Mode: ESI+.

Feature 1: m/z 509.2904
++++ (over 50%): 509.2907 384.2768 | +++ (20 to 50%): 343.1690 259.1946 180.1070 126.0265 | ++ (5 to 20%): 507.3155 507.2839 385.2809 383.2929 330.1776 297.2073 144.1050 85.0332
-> Ion C23H45N2O8S+, likely [M+H]+ of C23H44N2O8S; structure open. (p = 0.78). Retention time: 4.4 min.
Assigned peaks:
  144.1050 C7H14NO2+
  180.1070 C7H18NO2S+
  259.1946 C14H27O4+
  330.1776 C16H28NO4S+
  383.2929 C21H39N2O4+
  384.2768 C21H38NO5+
  509.2907 C23H45N2O8S+ precursor
Structure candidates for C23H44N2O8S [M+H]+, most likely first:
  C[N+](C)(C)CC(CC(=O)[O-])OC(=O)CCCCCCCCCCCCC(=O)NCCS(=O)(=O)O (in silico), p=0.23
  none of these, p=0.77

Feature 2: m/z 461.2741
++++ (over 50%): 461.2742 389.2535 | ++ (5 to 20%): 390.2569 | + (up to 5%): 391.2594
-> Ion C21H42NaO9+, likely [M+Na]+ of C21H42O9; structure open. (p = 0.78). Retention time: 4.8 min.
Structure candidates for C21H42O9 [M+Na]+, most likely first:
  CC(O)COC(C)COC(C)COC(C)COC(C)COC(C)COCCC(=O)O, p=0.24
  CC(O)COC(C)COC(C)COC(C)COC(C)COC(C)COC(C)C(=O)O (in silico), p=0.11
  none of these, p=0.65

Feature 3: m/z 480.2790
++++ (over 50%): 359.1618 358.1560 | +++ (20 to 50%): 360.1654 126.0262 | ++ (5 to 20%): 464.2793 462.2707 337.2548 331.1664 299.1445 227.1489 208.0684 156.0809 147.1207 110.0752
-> Ion formula probably C26H42NO5S+. Some main peaks are unassigned, so the spectrum may be mixed. Retention time: 4.7 min.

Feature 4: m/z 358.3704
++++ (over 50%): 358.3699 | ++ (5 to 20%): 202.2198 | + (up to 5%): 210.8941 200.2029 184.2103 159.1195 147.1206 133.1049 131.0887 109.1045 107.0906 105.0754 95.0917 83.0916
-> The ion is C22H48NO2+. This scan alone may not settle the call. Retention time: 4.7 min.

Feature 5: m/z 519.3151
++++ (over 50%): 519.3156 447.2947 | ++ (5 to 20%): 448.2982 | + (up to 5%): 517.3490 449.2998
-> Ion C24H48NaO10+, likely [M+Na]+ of C24H48O10; structure open. (p = 0.85). Retention time: 5.2 min.
Assigned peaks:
  447.2947 C21H44NaO8+ (C3H4O2 lost)
  519.3156 C24H48NaO10+ precursor
Structure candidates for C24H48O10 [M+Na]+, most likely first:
  CC(O)COC(C)COC(C)COC(C)COC(C)COC(C)COC(C)COCCC(=O)O, p=0.22
  CC(O)COC(C)COC(C)COC(C)COC(C)COC(C)COC(C)COC(C)C(=O)O (in silico), p=0.04
  CCCCCCCOCCOCCOCCOCCOCCOCCOCCOCCC(=O)O, p=0.03
  CC(CO)OCC(C)OCC(C)OCC(C)OCC(C)OCC(C)OCC(C)OCCC(=O)O (in silico), p=0.03
  none of these, p=0.68

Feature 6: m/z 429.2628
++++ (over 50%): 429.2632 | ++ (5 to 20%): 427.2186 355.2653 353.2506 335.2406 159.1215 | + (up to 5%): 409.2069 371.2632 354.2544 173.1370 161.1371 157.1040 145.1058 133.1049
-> Ion C24H38NaO5+, likely [M+Na]+ of C24H38O5; structure open. Retention time: 5.1 min.

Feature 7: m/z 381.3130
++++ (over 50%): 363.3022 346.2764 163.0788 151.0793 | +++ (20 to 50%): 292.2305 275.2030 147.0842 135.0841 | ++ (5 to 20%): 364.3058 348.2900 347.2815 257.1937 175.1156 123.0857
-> Ion formula probably C22H41N2O3+. (p = 0.55). Retention time: 5.3 min.
Assigned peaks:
  163.0788 C10H11O2+
  175.1156 C12H15O+
  292.2305 C18H30NO2+ (C4H11NO lost)
  346.2764 C22H36NO2+ (H2O + NH3 lost)
  363.3022 C22H39N2O2+ (H2O lost)

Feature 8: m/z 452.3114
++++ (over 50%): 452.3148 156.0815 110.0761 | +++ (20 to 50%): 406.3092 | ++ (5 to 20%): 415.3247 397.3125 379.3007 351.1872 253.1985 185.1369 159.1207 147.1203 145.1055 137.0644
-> The ion is C24H42N3O5+. This scan alone may not settle the call. Retention time: 4.6 min.

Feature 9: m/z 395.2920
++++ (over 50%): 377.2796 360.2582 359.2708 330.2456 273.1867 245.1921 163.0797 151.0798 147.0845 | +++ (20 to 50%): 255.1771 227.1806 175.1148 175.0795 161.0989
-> The ion is C22H39N2O4+. This scan alone may not settle the call. Retention time: 5.0 min.

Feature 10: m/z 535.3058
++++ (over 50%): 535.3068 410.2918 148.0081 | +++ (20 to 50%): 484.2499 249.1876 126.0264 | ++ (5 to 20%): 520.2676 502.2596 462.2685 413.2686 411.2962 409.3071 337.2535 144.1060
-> Ion formula probably C25H47N2O8S+. (p = 0.64). Retention time: 4.6 min.
Assigned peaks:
  148.0081 C4H6NO3S+
  249.1876 C16H25O2+
Structure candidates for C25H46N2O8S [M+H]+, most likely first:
  C[N+](C)(C)CC(CC(=O)[O-])OC(=O)CCCCCCCC=CCCCCCC(=O)NCCS(=O)(=O)O (in silico), p=0.22
  none of these, p=0.78

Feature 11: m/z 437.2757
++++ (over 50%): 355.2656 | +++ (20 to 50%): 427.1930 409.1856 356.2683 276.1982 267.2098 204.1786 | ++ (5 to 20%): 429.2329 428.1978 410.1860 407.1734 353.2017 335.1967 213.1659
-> Unassigned. Retention time: 5.4 min.

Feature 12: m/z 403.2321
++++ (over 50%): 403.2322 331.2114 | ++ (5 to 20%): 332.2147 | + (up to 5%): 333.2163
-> Ion C18H36NaO8+, likely [M+Na]+ of C18H36O8; structure open. (p = 0.85). Retention time: 4.4 min.
Structure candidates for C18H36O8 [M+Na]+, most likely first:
  CC(O)COC(C)COC(C)COC(C)COC(C)COCCC(=O)O, p=0.30
  CCC(C)COCCOCCOCCOCCOCCOCCC(=O)O, p=0.12
  CC(O)COC(C)COC(C)COC(C)COC(C)COC(C)C(=O)O (in silico), p=0.03
  none of these, p=0.55

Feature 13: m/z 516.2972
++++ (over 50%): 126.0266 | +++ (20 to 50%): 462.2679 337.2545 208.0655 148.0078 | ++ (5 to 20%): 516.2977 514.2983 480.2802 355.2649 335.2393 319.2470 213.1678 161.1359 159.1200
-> Ion formula probably C26H46NO7S+. (p = 0.60). Retention time: 4.6 min.
Assigned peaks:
  148.0078 C4H6NO3S+
  159.1200 C12H15+
  208.0655 C7H14NO4S+
  335.2393 C24H31O+
  337.2545 C24H33O+
  355.2649 C24H35O2+
  480.2802 C26H42NO5S+ (2 H2O lost)

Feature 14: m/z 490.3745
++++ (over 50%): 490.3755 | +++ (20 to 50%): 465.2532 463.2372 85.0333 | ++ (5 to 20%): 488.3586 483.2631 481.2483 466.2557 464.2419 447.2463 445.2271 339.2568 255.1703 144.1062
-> No annotation. Retention time: 5.3 min.

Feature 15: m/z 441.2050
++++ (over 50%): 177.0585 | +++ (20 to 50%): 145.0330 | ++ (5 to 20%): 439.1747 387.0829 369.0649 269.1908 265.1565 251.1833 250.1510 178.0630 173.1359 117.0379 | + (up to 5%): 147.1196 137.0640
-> Likely Diferuloyl putrescine, COc1cc(C=CC(=O)NCCCCNC(=O)C=Cc2ccc(O)c(OC)c2)ccc1O (C24H28N2O6, [M+H]+). This scan alone may not settle the call. (p = 0.78). Retention time: 4.4 min.
Assigned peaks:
  147.1196 C11H15+
  173.1359 C13H17+
  251.1833 C19H23+
  265.1565 C14H21N2O3+ (*NCCCCNC(=O)C=Cc1ccc(O)c(OC)c1)
Structure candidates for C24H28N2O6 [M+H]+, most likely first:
  Diferuloyl putrescine, COc1cc(C=CC(=O)NCCCCNC(=O)C=Cc2ccc(O)c(OC)c2)ccc1O, p=0.78
  none of these, p=0.22

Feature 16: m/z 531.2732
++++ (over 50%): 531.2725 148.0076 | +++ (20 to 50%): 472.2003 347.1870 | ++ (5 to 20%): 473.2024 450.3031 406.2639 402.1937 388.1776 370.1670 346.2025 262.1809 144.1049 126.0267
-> Ion C23H44N2NaO8S+, likely [M+Na]+ of C23H44N2O8S; structure open. (p = 0.88). Retention time: 4.3 min.
Assigned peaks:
  144.1049 C7H14NO2+
  148.0076 C4H6NO3S+
  370.1670 C16H29NNaO5S+
  388.1776 C16H31NNaO6S+
  472.2003 C20H35NNaO8S+ (C3H9N lost)
  531.2725 C23H44N2NaO8S+ precursor
Structure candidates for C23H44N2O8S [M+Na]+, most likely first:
  C[N+](C)(C)CC(CC(=O)[O-])OC(=O)CCCCCCCCCCCCC(=O)NCCS(=O)(=O)O (in silico), p=0.20
  none of these, p=0.80

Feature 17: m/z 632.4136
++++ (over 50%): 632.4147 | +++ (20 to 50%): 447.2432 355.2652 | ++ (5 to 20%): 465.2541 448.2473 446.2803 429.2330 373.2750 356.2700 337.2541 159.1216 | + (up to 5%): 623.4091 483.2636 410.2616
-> Tentative formulas, best first: C31H58N3O10+ (score 0.22, explains 81%). Retention time: 5.2 min.

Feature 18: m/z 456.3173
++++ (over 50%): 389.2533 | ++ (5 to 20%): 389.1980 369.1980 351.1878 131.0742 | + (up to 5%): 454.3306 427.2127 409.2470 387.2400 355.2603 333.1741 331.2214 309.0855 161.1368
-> Ion C21H46NO9+, likely [M+NH4]+ of C21H42O9; structure open. This scan alone may not settle the call. (p = 0.70). Retention time: 4.9 min.

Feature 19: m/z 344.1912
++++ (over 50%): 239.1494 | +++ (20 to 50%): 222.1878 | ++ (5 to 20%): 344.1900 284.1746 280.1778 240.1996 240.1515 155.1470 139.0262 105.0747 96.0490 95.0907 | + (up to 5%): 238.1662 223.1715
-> Tentative formulas, best first: C17H30NO4S+ (score 0.45, explains 69%). Retention time: 5.3 min.

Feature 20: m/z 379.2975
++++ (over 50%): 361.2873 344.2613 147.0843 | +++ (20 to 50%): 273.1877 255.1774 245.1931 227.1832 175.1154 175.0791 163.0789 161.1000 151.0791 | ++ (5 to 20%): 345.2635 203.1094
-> Ion formula probably C22H39N2O3+. (p = 0.54). Retention time: 5.0 min.
Assigned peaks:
  163.0789 C10H11O2+
  175.0791 C11H11O2+
  175.1154 C12H15O+
  203.1094 C13H15O2+
  245.1931 C17H25O+
  344.2613 C22H34NO2+ (H2O + NH3 lost)
  361.2873 C22H37N2O2+ (H2O lost)

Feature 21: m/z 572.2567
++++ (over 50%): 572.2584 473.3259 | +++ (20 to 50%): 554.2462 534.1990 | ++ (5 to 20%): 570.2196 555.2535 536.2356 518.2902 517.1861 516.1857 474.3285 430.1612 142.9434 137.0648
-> Neutral losses: H2O to 554.2462, 2 H2O to 536.2356. Retention time: 4.6 min.

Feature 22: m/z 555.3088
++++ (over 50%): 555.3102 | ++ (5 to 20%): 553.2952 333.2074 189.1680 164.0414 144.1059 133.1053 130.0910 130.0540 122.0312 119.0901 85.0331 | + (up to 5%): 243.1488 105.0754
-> Not annotated. Retention time: 5.3 min.

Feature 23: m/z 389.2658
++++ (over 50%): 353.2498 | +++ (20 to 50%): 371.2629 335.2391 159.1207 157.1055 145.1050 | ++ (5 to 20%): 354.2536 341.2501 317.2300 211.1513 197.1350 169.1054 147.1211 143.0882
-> Ion C24H37O4+, likely [M+H]+ of C24H36O4; structure open. This scan alone may not settle the call. (p = 0.80). Retention time: 4.5 min.
Assigned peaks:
  143.0882 C11H11+
  197.1350 C15H17+
  211.1513 C16H19+
  317.2300 C24H29+ (H8O4 lost)
  335.2391 C24H31O+ (3 H2O lost)
  341.2501 C23H33O2+ (CH4O2 lost)
  353.2498 C24H33O2+ (2 H2O lost)
  371.2629 C24H35O3+ (H2O lost)

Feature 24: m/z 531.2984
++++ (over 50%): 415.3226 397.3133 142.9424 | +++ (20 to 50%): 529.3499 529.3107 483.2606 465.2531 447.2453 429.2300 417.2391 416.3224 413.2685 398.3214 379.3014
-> Ion formula probably C27H47O8S+. Retention time: 4.8 min.

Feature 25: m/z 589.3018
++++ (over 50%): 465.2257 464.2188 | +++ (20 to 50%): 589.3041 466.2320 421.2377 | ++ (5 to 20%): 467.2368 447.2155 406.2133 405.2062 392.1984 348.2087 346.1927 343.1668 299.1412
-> Ion C33H41N4O6+, likely [M+H]+ of C33H40N4O6; structure open. (p = 0.87). Retention time: 4.9 min.
Assigned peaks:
  348.2087 C22H26N3O+
  447.2155 C30H27N2O2+
  464.2188 C26H30N3O5+
  465.2257 C30H29N2O3+
  589.3041 C33H41N4O6+ precursor
Structure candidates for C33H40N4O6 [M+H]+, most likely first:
  CC=C1C(=CC2=NC(=Cc3[nH]c(CC4NC(=O)C(CC)=C4C)c(C)c3CCC(=O)O)C(CCC(=O)O)=C2C)NC(=O)C1C (in silico), p=0.13
  none of these, p=0.87

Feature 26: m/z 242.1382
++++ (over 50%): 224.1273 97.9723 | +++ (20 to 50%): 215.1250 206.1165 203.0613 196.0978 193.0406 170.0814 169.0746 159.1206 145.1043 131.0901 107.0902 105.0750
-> Ion formula probably C12H20NO4+. Some main peaks are unassigned, so the spectrum may be mixed. Retention time: 5.4 min.

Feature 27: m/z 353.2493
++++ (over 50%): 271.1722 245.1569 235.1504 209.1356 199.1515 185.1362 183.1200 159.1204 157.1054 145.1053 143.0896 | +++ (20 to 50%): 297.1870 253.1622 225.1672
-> Ion formula probably C24H33O2+. This scan alone may not settle the call. (p = 0.87). Retention time: 5.1 min.
Assigned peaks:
  159.1204 C12H15+
  183.1200 C14H15+
  185.1362 C14H17+
  199.1515 C15H19+
  209.1356 C16H17+
  225.1672 C17H21+
  235.1504 C18H19+
  245.1569 C16H21O2+
  253.1622 C18H21O+
  271.1722 C18H23O2+ (C6H10 lost)
  297.1870 C20H25O2+ (C4H8 lost)

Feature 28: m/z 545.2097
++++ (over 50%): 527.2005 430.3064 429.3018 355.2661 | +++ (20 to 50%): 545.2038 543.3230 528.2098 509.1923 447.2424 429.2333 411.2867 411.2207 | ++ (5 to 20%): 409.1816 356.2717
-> Neutral losses: H2O to 527.2005, 2 H2O to 509.1923. Retention time: 4.8 min.

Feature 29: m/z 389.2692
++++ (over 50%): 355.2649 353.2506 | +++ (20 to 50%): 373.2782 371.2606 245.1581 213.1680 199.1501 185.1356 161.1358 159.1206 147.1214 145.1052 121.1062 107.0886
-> The ion is C24H37O4+. Retention time: 4.9 min.

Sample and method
Sample origin: Mus musculus
Acquired on: impact
Treatment: uninfected control
Health: healthy
Latitude and longitude as deposited: 32.84 N, 117.26 W
Extract: 50% methanol
Method: LC-MS C18 positive ESI, maXis Impact
Time: day 10 post-infection
Material: feces
Infection phase: post
Tags: Chagas, fecal, Trypanosoma cruzi
